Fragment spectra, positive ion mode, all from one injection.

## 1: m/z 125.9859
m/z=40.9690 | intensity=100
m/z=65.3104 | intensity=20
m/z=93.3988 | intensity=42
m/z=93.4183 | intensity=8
Likely inorganic or metal-containing ion. A better scan would help confirm this. Estimated probability 0.67. Eluted at 4.6 min.

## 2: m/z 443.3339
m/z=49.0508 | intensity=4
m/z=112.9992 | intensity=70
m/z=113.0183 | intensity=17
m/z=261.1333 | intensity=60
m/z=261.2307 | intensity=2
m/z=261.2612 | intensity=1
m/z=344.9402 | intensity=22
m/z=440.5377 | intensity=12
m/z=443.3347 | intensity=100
Tentative composition C23H48NaO6+. A better scan would help confirm this. Eluted at 4.8 min.

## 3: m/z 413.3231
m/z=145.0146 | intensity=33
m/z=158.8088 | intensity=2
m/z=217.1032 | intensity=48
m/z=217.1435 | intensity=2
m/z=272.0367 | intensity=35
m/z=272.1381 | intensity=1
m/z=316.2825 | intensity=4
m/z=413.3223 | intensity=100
Tentative composition C22H46NaO5+. A better scan would help confirm this. Eluted at 4.6 min.

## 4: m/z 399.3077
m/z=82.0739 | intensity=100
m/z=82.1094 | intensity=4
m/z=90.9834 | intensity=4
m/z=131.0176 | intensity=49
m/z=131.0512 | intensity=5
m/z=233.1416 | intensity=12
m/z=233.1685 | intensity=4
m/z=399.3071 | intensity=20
Tentative composition C21H44NaO5+. A better scan would help confirm this. Eluted at 5.2 min.

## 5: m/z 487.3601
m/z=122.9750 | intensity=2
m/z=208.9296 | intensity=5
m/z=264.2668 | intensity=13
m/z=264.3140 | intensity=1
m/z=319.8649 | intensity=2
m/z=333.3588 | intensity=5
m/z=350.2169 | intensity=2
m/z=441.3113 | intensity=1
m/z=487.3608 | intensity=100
Tentative composition C25H52NaO7+. A better scan would help confirm this. Eluted at 5.1 min.

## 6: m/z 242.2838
m/z=41.1587 | intensity=1
m/z=43.0544 | intensity=100 | id=C3H7+ (loss of C13H29N)
m/z=43.0783 | intensity=3
m/z=43.3327 | intensity=4
m/z=43.5711 | intensity=3
m/z=57.0693 | intensity=56 | id=C4H9+ (loss of C12H27N)
m/z=57.0944 | intensity=2
m/z=64.3805 | intensity=13
m/z=66.4179 | intensity=6
m/z=145.8510 | intensity=3
The ion is C16H36N+. Class: Organonitrogen compounds. Estimated probability 1.00. Eluted at 4.8 min.

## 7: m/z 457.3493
m/z=43.0180 | intensity=47 | id=C2H3O+
m/z=43.0487 | intensity=4
m/z=66.9821 | intensity=3
m/z=67.0536 | intensity=92 | id=C5H7+
m/z=67.0907 | intensity=5
m/z=81.0712 | intensity=4
m/z=95.0023 | intensity=13
m/z=95.0315 | intensity=1
m/z=95.0835 | intensity=18
m/z=97.0645 | intensity=24 | id=C6H9O+
m/z=97.1119 | intensity=3
m/z=105.0702 | intensity=35 | id=C8H9+
m/z=107.0846 | intensity=20 | id=C8H11+
m/z=123.1168 | intensity=12 | id=C9H15+
m/z=138.9629 | intensity=9
m/z=261.1244 | intensity=6
m/z=261.1688 | intensity=1
m/z=457.3498 | intensity=100 | id=precursor
Tentative composition C26H49O6+. A better scan would help confirm this. Estimated probability 0.54. Eluted at 4.9 min.
Candidates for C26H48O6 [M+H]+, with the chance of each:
CC(C)CCCCCCCOC(=O)OC1CCC(OC(=O)OCCCCCC(C)C)CC1: 11%
CC(C)CCCCCCCCOC(=O)OC1CCC(OC(=O)OCCCCC(C)C)CC1: 3%
CC(C)CCCCCCOC(=O)OC1CCC(OC(=O)OCCCCCCC(C)C)CC1: 3%
something else: 83%

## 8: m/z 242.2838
m/z=57.0687 | intensity=15 | id=C4H9+ (loss of C12H27N)
m/z=71.0859 | intensity=26 | id=C5H11+ (loss of C11H25N)
m/z=106.9496 | intensity=7
m/z=135.1539 | intensity=1
m/z=140.1125 | intensity=8
m/z=158.9480 | intensity=5
m/z=160.9501 | intensity=2
m/z=224.0414 | intensity=1
m/z=242.2845 | intensity=100 | id=precursor
The ion is C16H36N+. Class: Organonitrogen compounds. A better scan would help confirm this. Estimated probability 0.98. Eluted at 5.3 min.

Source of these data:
Species: Thapsia garganica
Preparation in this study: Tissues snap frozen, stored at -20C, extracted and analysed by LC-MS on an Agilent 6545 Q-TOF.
Dataset: Thapsia Chemical Defense
Tags: Thapsia, Chemical defense, Thapsigargin, Nortrilobolide
